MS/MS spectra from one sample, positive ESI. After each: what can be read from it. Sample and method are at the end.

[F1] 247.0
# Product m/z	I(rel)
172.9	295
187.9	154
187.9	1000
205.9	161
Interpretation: Likely inorganic or metal-containing ion. A better scan would help confirm this. Observed at 292 s.

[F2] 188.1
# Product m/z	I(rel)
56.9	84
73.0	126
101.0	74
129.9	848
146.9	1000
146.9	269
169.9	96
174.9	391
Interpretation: Likely inorganic or metal-containing ion. A better scan would help confirm this. Observed at 293 s.

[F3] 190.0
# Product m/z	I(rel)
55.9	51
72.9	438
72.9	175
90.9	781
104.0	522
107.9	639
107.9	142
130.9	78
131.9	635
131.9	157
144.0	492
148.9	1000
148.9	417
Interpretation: Likely inorganic or metal-containing ion. A better scan would help confirm this. Observed at 293 s.

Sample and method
MS platform: ABI Sciex 5600 TripleTOF
Run type: standard
Sample: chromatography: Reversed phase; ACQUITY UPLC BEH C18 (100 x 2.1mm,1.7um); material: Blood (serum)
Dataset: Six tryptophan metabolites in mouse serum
